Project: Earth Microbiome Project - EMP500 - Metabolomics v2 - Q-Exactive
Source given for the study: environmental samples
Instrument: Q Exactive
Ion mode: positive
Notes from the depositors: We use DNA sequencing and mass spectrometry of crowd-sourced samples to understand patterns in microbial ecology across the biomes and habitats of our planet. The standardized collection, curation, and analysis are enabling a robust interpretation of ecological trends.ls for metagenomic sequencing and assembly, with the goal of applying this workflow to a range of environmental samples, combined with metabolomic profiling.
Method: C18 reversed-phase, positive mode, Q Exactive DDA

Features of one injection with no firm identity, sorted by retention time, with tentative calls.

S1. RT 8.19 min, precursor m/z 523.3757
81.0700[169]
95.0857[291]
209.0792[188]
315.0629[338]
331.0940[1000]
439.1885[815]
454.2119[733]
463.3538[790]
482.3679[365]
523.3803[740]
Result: Mass differences fit C2H4O2 to 463.3538. Small ions: 95.0857 C7H11+, 81.0700 C6H9+. Formula: undetermined. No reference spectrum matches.

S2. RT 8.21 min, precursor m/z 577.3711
95.0855[28] [C7H11+]
141.0910[25] [C8H13O2+]
181.0835[64] [C8H14NaO3+]
195.0992[127] [C9H16NaO3+]
283.1150[83] [C12H20NaO6+]
353.1934[599] [C17H30NaO6+]
405.2613[243] [C22H38NaO5+]
577.3711[1000] [C31H54NaO8+ (precursor)]
Result: Best ion formula, uncertain: C31H54NaO8+. Estimated probability 0.70.

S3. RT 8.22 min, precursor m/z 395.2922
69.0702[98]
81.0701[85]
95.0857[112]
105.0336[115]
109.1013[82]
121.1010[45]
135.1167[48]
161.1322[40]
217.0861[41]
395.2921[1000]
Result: Small ions: 161.1322 C12H17+, 109.1013 C8H13+, 95.0857 C7H11+, 81.0701 C6H9+, 69.0702 C5H9+. Tentative formulas, best first: C20H44O5P+ 0.15. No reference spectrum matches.

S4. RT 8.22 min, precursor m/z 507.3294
95.0855[26] [C7H11+]
105.0331[17] [C7H5O+]
134.0703[35]
135.0416[226] [C6H8NaO2+]
213.0728[11] [C8H14NaO5+]
217.0855[11] [C13H13O3+]
253.1777[54] [C13H26NaO3+]
277.1414[161] [C14H22NaO4+]
395.2770[175] [C21H40NaO5+]
507.3266[1000] [C27H48NaO7+ (precursor)]
Result: Likely formula C27H48O7 ([M+Na]+, ion C27H48NaO7+). Estimated probability 0.78.

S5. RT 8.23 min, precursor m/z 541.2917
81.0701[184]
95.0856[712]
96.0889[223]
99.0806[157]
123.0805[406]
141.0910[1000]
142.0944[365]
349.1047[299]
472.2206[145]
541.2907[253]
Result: Small ions: 141.0910 C8H13O2+, 123.0805 C8H11O+, 99.0806 C6H11O+, 95.0856 C7H11+, 81.0701 C6H9+. Tentative formulas, best first: C28H46O8P+ 0.10. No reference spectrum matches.

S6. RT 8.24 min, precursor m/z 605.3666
81.0701[118] [C6H9+]
95.0856[165] [C7H11+]
105.0334[93] [C7H5O+]
123.0804[142] [C8H11O+]
141.0912[65] [C8H13O2+]
255.0659[73] [C15H11O4+]
327.1228[63] [C19H19O5+]
405.2611[646] [C22H38NaO5+]
545.3448[160] [C30H50NaO7+ (C2H4O2 lost)]
605.3657[1000] [C32H54NaO9+ (precursor)]
Result: Likely formula C32H54O9 ([M+Na]+, ion C32H54NaO9+). This ion alone may not settle the call. Estimated probability 0.80.

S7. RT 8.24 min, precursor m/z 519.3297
81.0700[70] [C6H9+]
105.0335[94] [C7H5O+]
135.0416[310] [C6H8NaO2+]
255.0647[70]
265.1770[102] [C14H26NaO3+]
277.1414[212] [C14H22NaO4+]
327.1225[184]
407.2762[194] [C22H40NaO5+]
483.3797[122]
519.3289[1000] [C28H48NaO7+ (precursor)]
Result: Best ion formula, uncertain: C28H48NaO7+. This ion alone may not settle the call. Estimated probability 0.78.

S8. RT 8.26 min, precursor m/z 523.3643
67.0546[61] [C5H7+]
81.0701[247] [C6H9+]
95.0856[778] [C7H11+]
99.0805[175] [C6H11O+]
123.0805[411] [C8H11O+]
123.1171[58] [C9H15+]
141.0910[1000] [C8H13O2+]
189.1639[142] [C14H21+]
207.1744[77] [C14H23O+]
463.3556[97]
Result: Best ion formula, uncertain: C30H51O7+. Estimated probability 0.70.

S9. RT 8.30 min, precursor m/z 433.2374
69.0702[139] [C5H9+]
105.0335[381] [C7H5O+]
217.0860[113] [C13H13O3+]
231.0652[262] [C13H11O4+]
249.0758[108]
273.1485[62] [C17H21O3+]
309.1121[1000] [C19H17O4+]
Result: Likely formula C28H32O4 ([M+H]+, ion C28H33O4+). Likely class: Benzene and substituted derivatives. Estimated probability 0.88.
Ranked candidates for C28H32O4 [M+H]+: C=C(C)C(CC=C(C)C)Cc1c(O)c2c(c(C(=O)c3ccccc3)c1O)OC(C)(C)C=C2 (in silico): 0.04; CC(C)=CCCC(C)=CCc1c(O)c2c(c(C(=O)c3ccccc3)c1O)OC(C)(C)C=C2 (in silico): 0.04; CC(C)=CCCC(C)=CCc1c(O)c(C(=O)c2ccccc2)c(O)c2c1OC(C)(C)C=C2 (in silico): 0.03; not listed: 0.89

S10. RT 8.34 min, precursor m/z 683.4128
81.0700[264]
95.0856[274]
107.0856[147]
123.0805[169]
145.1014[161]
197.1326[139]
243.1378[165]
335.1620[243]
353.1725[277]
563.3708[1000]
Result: Small ions: 145.1014 C11H13+, 123.0805 C8H11O+, 107.0856 C8H11+, 95.0856 C7H11+, 81.0700 C6H9+. Tentative formulas, best first: C33H64O12P+ 0.48; C38H60NaO9+ 0.17. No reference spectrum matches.

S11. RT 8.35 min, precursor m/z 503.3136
69.0702[72] [C5H9+]
105.0336[290] [C7H5O+]
177.0182[81] [C9H5O4+]
195.0289[549]
219.1016[99] [C13H15O3+]
243.0648[92] [C14H11O4+]
255.0654[1000] [C15H11O4+]
311.1276[398] [C19H19O4+]
379.1906[457] [C24H27O4+]
503.3104[107] [C33H43O4+ (precursor)]
Result: Best ion formula, uncertain: C33H43O4+. Estimated probability 0.83.

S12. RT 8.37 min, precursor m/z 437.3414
95.0856[229] [C7H11+]
109.1013[206] [C8H13+]
149.1326[255] [C11H17+]
195.0290[200]
196.0324[171]
256.0687[239]
257.0714[219]
381.1978[273]
419.3313[155] [C30H43O+ (H2O lost)]
437.3417[1000] [C30H45O2+ (precursor)]
Result: Ion formula C30H45O2+; adduct and structure open. Likely class: Prenol lipids. Estimated probability 0.98.

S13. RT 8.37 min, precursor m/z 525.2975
277.0474[145] [C15H10NaO4+]
317.0787[84] [C18H14NaO4+]
333.1099[1000] [C19H18NaO4+]
345.1099[49] [C20H18NaO4+]
360.1335[60]
401.1723[143] [C24H26NaO4+]
413.1724[81] [C25H26NaO4+]
456.2271[314] [C28H33NaO4+•]
457.2349[84] [C28H34NaO4+ (C5H8 lost)]
525.2971[143] [C33H42NaO4+ (precursor)]
Result: Likely formula C33H42O4 ([M+Na]+, ion C33H42NaO4+). Estimated probability 0.85.

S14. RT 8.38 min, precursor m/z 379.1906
69.0702[63] [C5H9+]
105.0335[220] [C7H5O+]
177.0182[179] [C9H5O4+]
179.0339[53] [C9H7O4+]
191.0340[45] [C10H7O4+]
195.0288[1000]
255.0652[693] [C15H11O4+]
257.0807[78] [C15H13O4+]
269.0808[41] [C16H13O4+]
379.1905[236] [C24H27O4+ (precursor)]
Result: Best ion formula, uncertain: C24H27O4+. Estimated probability 0.51.

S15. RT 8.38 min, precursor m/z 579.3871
81.0701[59] [C6H9+]
95.0856[133] [C7H11+]
123.0804[86] [C8H11O+]
141.0907[41] [C8H13O2+]
181.0835[37] [C8H14NaO3+]
195.0994[129] [C9H16NaO3+]
353.1942[299] [C17H30NaO6+]
407.2765[159] [C22H40NaO5+]
421.2924[49] [C23H42NaO5+]
579.3870[1000] [C31H56NaO8+ (precursor)]
Result: Best ion formula, uncertain: C31H56NaO8+.

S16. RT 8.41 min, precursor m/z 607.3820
95.0857[154] [C7H11+]
123.0805[127] [C8H11O+]
141.0909[101] [C8H13O2+]
169.0836[181] [C7H14NaO3+]
181.0835[132] [C8H14NaO3+]
223.0943[212] [C10H16NaO4+]
321.1668[277] [C16H26NaO5+]
381.1886[306] [C18H30NaO7+]
449.2872[593] [C24H42NaO6+]
607.3813[1000] [C32H56NaO9+ (precursor)]
Result: Best ion formula, uncertain: C32H56NaO9+. This ion alone may not settle the call. Estimated probability 0.66.

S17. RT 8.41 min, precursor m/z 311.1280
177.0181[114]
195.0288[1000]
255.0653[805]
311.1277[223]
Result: Ion formula C19H19O4+; adduct and structure open. May be an in-source fragment.

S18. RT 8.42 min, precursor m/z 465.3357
175.0390[57] [C10H7O3+]
175.0751[59] [C11H11O2+]
205.0861[121] [C12H13O3+]
217.0861[1000] [C13H13O3+]
273.1486[456] [C17H21O3+]
409.2726[57] [C25H38NaO3+ (C4H8 lost)]
465.3315[191] [C29H46NaO3+ (precursor)]
Result: Best ion formula, uncertain: C29H46NaO3+. This ion alone may not settle the call. Estimated probability 0.86.

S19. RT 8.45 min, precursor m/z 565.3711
117.0542[39] [C5H9O3+]
141.0907[33] [C8H13O2+]
181.0837[79] [C8H14NaO3+]
265.1782[49] [C14H26NaO3+]
323.1830[747] [C16H28NaO5+]
407.2767[251] [C22H40NaO5+]
565.3705[1000] [C30H54NaO8+ (precursor)]
Result: Likely formula C30H54O8 ([M+Na]+, ion C30H54NaO8+). Estimated probability 0.85.

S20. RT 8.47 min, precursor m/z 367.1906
177.0184[49] [C9H5O4+]
195.0288[448]
255.0652[806] [C15H11O4+]
311.1279[1000] [C19H19O4+ (C4H8 lost)]
367.1902[43] [C23H27O4+ (precursor)]
Result: Tentatively Clusiaphenone B, CC(C)=CCc1c(O)c(CC=C(C)C)c(O)c(C(=O)c2ccccc2)c1O or a related isomer (C23H26O4, [M+H]+). Likely class: Benzene and substituted derivatives. Estimated probability 0.50.
Ranked candidates for C23H26O4 [M+H]+: Clusiaphenone B, CC(C)=CCc1c(O)c(CC=C(C)C)c(O)c(C(=O)c2ccccc2)c1O: 0.27; not listed: 0.73

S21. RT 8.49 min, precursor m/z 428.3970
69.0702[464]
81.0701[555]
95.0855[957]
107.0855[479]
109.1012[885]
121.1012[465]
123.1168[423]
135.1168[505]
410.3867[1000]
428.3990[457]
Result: Mass differences fit H2O to 410.3867. Small ions: 123.1168 C9H15+, 109.1012 C8H13+, 107.0855 C8H11+, 95.0855 C7H11+, 81.0701 C6H9+, 69.0702 C5H9+. Formula: undetermined. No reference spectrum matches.

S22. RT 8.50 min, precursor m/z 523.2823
315.0627[237] [C18H12NaO4+]
330.0862[156] [C19H15NaO4+•]
331.0941[1000] [C19H16NaO4+]
439.1879[561] [C27H28NaO4+ (C6H12 lost)]
454.2113[577] [C28H31NaO4+•]
455.2194[108] [C28H32NaO4+ (C5H8 lost)]
523.2824[112] [C33H40NaO4+ (precursor)]
Result: Likely formula C33H40O4 ([M+Na]+, ion C33H40NaO4+). Estimated probability 0.73.
Ranked candidates for C33H40O4 [M+Na]+: CC(C)=CCC1CC2(CC=C(C)C)C(=O)C3=C(OC(C)(C)C=C3)C(C(=O)c3ccccc3)(C2=O)C1(C)C: 0.09; CC(C)=CCCC(C)=CCC1(CC=C(C)C)C(O)=C(C(=O)c2ccccc2)C(=O)C2=C1OC(C)(C)C=C2 (in silico): 0.07; C=C(C)C1CC23CC(CC=C(C)C)C(C)(C)C(CC=C(C)C)(C(=O)C(C(=O)c4ccccc4)=C2O1)C3=O: 0.04; CC(C)=CCC1CC2(CC=C(C)C)C(=O)c3c(oc4ccccc4c3=O)C(CC=C(C)C)(C2=O)C1(C)C (in silico): 0.03; not listed: 0.77

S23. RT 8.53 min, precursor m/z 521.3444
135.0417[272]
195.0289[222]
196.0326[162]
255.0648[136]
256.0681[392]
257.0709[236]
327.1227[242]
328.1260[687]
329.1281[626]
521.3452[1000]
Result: Best ion formula, uncertain: C28H50NaO7+. A better scan would help confirm this.

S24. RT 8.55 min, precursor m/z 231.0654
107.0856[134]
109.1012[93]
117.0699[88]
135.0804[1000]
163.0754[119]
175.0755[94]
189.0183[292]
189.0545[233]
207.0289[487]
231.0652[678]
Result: Ion formula C13H11O4+; adduct and structure open.

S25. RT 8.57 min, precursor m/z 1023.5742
315.0637[75] [C18H12NaO4+]
330.0871[112] [C19H15NaO4+•]
331.0943[1000] [C19H16NaO4+]
439.1882[493] [C27H28NaO4+]
454.2113[659] [C28H31NaO4+•]
455.2177[130]
523.2819[643]
523.3627[52]
Result: Likely formula C33H40O4 ([2M+Na]+, ion C66H80NaO8+). This ion alone may not settle the call. Estimated probability 0.83.

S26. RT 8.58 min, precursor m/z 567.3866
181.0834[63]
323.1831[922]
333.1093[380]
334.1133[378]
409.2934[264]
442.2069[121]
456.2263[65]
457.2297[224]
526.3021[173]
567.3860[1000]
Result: Best ion formula, uncertain: C30H56NaO8+. This ion alone may not settle the call.

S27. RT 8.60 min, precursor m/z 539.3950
67.0546[65] [C5H7+]
79.0544[43] [C6H7+]
81.0701[667] [C6H9+]
95.0856[1000] [C7H11+]
99.0805[342] [C6H11O+]
123.0805[890] [C8H11O+]
141.0910[285] [C8H13O2+]
155.1067[493] [C9H15O2+]
159.1017[72] [C8H15O3+]
Result: Best ion formula, uncertain: C31H55O7+. A better scan would help confirm this. Estimated probability 0.84.

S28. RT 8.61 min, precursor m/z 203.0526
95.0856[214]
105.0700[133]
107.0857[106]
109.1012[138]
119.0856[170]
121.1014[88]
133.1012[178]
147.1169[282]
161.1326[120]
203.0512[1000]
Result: Best ion formula, uncertain: C6H12NaO6+. This spectrum alone may not be enough to confirm it.

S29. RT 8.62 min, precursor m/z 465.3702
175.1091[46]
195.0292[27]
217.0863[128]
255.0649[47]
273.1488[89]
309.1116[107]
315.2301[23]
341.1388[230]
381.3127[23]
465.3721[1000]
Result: Ion formula C30H50NaO2+; adduct and structure open. This ion alone may not settle the call.

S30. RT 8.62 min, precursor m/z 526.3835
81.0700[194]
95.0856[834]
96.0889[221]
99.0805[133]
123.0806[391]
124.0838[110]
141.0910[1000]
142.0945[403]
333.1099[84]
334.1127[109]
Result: Small ions: 141.0910 C8H13O2+, 123.0806 C8H11O+, 99.0805 C6H11O+, 95.0856 C7H11+, 81.0700 C6H9+. Formula: undetermined. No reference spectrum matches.
